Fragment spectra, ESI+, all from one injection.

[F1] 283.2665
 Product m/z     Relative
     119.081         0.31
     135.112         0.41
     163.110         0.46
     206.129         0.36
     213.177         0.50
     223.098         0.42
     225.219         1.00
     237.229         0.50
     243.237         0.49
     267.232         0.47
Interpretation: Unknown. It comes off at 1.9 min.

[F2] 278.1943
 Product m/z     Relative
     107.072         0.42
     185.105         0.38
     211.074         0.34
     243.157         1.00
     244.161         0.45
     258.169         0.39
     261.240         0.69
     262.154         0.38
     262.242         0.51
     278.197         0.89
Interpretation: Neutral losses: H2O + NH3 to 243.157. It comes off at 2.8 min.

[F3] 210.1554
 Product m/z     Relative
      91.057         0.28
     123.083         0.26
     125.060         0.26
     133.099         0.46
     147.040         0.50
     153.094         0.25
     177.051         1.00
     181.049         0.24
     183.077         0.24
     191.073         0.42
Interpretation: Not annotated. It comes off at 3.0 min.

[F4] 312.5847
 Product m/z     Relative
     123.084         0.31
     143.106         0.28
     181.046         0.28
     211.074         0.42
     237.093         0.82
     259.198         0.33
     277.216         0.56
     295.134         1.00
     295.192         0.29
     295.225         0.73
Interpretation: Not annotated. It comes off at 3.2 min.

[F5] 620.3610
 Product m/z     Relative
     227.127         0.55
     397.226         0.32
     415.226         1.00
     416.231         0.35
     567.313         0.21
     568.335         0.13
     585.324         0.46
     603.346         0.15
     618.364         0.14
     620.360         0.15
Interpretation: The ion is C30H54NO12+. A better scan would help confirm this. It comes off at 5.2 min.

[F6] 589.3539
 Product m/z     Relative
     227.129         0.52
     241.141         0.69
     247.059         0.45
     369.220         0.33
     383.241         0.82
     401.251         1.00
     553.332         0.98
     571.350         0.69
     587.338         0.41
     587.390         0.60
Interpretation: Neutral losses: 2 H2O to 553.332. It comes off at 5.3 min.

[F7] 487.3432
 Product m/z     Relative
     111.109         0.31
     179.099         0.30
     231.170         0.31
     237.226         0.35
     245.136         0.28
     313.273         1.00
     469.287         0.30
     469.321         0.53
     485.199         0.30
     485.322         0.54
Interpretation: Tentative composition C30H47O5+. A better scan would help confirm this. Much of the strong signal is not assigned to this ion. It comes off at 6.0 min.

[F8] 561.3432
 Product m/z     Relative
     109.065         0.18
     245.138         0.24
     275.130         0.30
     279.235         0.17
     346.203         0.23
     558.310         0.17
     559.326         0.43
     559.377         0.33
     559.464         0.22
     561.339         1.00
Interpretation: Tentative composition C32H49O8+. This spectrum alone may not be enough to confirm it. It comes off at 6.0 min.

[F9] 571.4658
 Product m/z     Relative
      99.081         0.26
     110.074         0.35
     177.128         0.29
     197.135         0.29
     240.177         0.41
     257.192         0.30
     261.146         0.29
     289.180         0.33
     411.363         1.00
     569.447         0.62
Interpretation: Tentative composition C37H63O4+. A better scan would help confirm this. It comes off at 9.4 min.

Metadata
Acquired on: maXis
Sample: run type: blank
Dataset: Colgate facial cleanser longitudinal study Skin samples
